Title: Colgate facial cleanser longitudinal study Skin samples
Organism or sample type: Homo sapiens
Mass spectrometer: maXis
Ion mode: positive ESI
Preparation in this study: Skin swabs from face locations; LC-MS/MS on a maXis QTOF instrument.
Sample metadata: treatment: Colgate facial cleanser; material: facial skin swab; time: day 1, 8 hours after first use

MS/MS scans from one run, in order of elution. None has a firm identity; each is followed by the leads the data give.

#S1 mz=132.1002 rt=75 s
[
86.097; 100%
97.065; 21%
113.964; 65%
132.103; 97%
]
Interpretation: Ion C6H14NO2+, likely [M+H]+ of C6H13NO2; structure open. Likely class: Carboxylic acids and derivatives. (p = 0.85).
Structure candidates for C6H13NO2 [M+H]+, most likely first: 0.13 Isoleucine, CCC(C)C(N)C(=O)O; 0.05 Leucine, CC(C)CC(N)C(=O)O; 0.82 something else
Annotated peaks: 86.097 = C5H12N+; 97.065 = C6H9O+; 132.103 = C6H14NO2+ (precursor)

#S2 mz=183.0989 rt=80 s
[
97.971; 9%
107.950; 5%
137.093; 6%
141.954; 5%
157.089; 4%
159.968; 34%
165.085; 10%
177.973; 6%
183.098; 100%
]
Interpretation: Ion formula probably C6H11N6O+. This scan alone may not settle the call.

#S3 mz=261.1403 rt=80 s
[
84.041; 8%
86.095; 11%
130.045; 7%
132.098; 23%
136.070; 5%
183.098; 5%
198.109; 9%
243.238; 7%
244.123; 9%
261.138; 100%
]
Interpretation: Neutral losses: C5H7NO3 to 132.098. Fragments with one fitting formula: 86.095 C5H12N+. Commonly read as 86.095 (leucine or isoleucine immonium), though other structures fit.

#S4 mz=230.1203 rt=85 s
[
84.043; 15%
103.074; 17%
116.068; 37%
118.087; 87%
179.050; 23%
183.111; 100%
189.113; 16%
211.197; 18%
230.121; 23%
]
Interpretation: Ion formula probably C10H17N2O4+. The selected precursor is its M+1 isotope peak.

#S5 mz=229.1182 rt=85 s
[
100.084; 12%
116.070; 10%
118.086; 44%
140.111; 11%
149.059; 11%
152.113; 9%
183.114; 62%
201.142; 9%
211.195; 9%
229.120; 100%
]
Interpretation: Tentatively Pyroglutamylvaline, CC(C)C(NC(=O)C1CCC(=O)N1)C(=O)O or a related isomer (C10H16N2O4, [M+H]+). (p = 0.53).
Structure candidates for C10H16N2O4 [M+H]+, most likely first: 0.43 Pyroglutamylvaline, CC(C)C(NC(=O)C1CCC(=O)N1)C(=O)O; 0.57 something else
Annotated peaks: 116.070 = C5H10NO2+; 118.086 = C5H12NO2+; 149.059 = C9H9O2+; 183.114 = C9H15N2O2+; 229.120 = C10H17N2O4+ (precursor)

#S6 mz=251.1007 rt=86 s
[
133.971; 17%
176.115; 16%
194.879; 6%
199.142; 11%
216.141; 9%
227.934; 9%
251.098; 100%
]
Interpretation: Ion formula probably C10H16N2NaO4+. This scan alone may not settle the call.

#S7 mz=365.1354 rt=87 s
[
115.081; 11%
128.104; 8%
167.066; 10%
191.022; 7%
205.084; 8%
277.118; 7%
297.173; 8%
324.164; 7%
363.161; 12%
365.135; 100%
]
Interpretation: Ion formula probably C20H22NaO5+. This ion alone may not settle the call.

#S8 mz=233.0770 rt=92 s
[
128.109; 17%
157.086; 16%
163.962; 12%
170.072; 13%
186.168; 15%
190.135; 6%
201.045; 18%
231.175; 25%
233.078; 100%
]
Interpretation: Ion formula probably C11H14NaO4+. This scan alone may not settle the call.

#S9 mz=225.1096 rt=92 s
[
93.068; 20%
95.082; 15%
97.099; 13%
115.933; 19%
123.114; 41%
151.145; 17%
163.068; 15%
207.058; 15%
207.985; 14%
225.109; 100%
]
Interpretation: Ion C10H18NaO4+, likely [M+Na]+ of C10H18O4; structure open.

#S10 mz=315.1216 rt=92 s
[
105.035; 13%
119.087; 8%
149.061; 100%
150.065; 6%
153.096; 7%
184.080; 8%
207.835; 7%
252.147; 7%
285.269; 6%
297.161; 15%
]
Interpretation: Ion formula probably C18H19O5+. This scan alone may not settle the call. Some main peaks are unassigned, so the spectrum may be mixed.

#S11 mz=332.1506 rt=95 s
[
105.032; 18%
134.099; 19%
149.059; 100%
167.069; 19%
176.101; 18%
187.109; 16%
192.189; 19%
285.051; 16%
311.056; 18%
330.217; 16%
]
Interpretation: Ion formula probably C18H22NO5+. This scan alone may not settle the call.

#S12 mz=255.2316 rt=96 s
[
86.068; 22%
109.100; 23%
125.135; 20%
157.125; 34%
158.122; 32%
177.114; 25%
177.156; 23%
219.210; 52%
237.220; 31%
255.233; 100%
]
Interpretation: Tentatively the lipid FA 16:1 (C16H30O2, [M+H]+). Some main peaks are unassigned, so the spectrum may be mixed.

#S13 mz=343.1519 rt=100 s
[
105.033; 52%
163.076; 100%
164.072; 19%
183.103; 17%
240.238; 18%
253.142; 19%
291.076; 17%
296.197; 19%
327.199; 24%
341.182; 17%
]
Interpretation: Tentatively Di(propylene glycol) dibenzoate, CC(COCC(C)OC(=O)c1ccccc1)OC(=O)c1ccccc1 (C20H22O5, [M+H]+).

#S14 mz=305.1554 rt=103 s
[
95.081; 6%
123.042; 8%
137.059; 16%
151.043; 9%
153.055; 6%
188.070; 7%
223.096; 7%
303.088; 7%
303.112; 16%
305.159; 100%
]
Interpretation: Ion formula probably C12H26NaO7+. This ion alone may not settle the call.

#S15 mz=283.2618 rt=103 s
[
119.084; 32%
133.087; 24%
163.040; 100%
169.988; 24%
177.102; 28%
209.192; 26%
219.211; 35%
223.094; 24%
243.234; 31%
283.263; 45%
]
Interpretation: Ion formula probably C18H35O2+. Some main peaks are unassigned, so the spectrum may be mixed.
